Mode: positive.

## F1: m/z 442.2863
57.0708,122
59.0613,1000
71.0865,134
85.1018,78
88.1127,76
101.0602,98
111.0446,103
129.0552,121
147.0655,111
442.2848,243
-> By mass alone: 88.1127 C5H14N+, 85.1018 C6H13+, 71.0865 C5H11+, 59.0613 C2H7N2+, 57.0708 C4H9+. RT = 6.1 min

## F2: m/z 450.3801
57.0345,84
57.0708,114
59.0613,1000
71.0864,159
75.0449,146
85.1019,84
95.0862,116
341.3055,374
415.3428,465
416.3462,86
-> Tentative composition C24H52NO6+. RT = 6.2 min.
Peaks: 57.0345: C3H5O+ | 57.0708: C4H9+ | 71.0864: C5H11+ | 75.0449: C3H7O2+ | 85.1019: C6H13+ | 95.0862: C7H11+ | 341.3055: C21H41O3+ | 415.3428: C24H47O5+ (loss of H2O + NH3)
Structure candidates for C24H48O6 [M+NH4]+, most likely first: 3-(2,3-Dihydroxypropoxy)-2-hydroxypropyl stearate, CCCCCCCCCCCCCCCCCC(=O)OCC(O)COCC(O)CO, p=0.33 | CCCCCCCCCCCCCCCCCC(=O)OC(CO)COCC(O)CO, p=0.04 | CC(C)CCCCCCCCCCCCCCC(=O)OCC(O)COCC(O)CO, p=0.03 | not listed, p=0.60

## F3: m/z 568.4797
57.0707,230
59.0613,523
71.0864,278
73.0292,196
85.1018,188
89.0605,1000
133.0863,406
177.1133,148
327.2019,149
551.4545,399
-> [M+NH4]+ of C30H62O8; a weak lead is CCCCCCCCCCCCCCCCOCCOCCOCCOCCOCCOCCOCCO or something close to it. RT = 6.2 min.
Peaks: 57.0707: C4H9+ | 71.0864: C5H11+ | 73.0292: C3H5O2+ | 85.1018: C6H13+ | 327.2019: C14H31O8+ | 551.4545: C30H63O8+ (loss of NH3)
Structure candidates for C30H62O8 [M+NH4]+, most likely first: CCCCCCCCCCCCCCCCOCCOCCOCCOCCOCCOCCOCCO, p=0.60 | not listed, p=0.40

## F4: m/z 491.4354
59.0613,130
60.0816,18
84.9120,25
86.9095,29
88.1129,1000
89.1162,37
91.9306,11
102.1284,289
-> Candidate ion formulas, none certain: C34H55N2+ (score 0.83, explains 77%). Under C34H55N2+: fragments: 102.1284 C6H16N+, 88.1129 C5H14N+, 59.0613 C2H7N2+. RT = 6.2 min

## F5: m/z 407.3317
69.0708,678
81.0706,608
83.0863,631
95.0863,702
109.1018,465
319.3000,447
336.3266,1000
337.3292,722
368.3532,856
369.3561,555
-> By mass alone: 109.1018 C8H13+, 95.0863 C7H11+, 83.0863 C6H11+, 81.0706 C6H9+, 69.0708 C5H9+. RT = 6.2 min

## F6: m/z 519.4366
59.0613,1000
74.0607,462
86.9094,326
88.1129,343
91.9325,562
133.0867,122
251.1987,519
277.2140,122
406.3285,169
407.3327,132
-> Composition C31H60NaO4+; not identified further. Another ion of the same compound would help confirm this. RT = 6.2 min

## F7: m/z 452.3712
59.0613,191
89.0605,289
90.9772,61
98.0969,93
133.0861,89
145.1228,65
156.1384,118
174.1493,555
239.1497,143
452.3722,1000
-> Likely formula C25H51NO4 ([M+Na]+, ion C25H51NNaO4+). Likely class: Fatty Acyls. Another ion of the same compound would help confirm this. RT = 6.2 min.
Peaks: 98.0969: C6H12N+ | 145.1228: C8H17O2+ | 156.1384: C9H18NO+ | 174.1493: C9H20NO2+ | 452.3722: precursor

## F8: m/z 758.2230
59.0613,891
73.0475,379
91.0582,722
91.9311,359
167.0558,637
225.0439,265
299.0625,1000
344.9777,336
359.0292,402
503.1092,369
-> Reads as siloxane background ion. RT = 6.3 min

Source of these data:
Organism: Homo sapiens
Acquired on: Q-Exactive
Preparation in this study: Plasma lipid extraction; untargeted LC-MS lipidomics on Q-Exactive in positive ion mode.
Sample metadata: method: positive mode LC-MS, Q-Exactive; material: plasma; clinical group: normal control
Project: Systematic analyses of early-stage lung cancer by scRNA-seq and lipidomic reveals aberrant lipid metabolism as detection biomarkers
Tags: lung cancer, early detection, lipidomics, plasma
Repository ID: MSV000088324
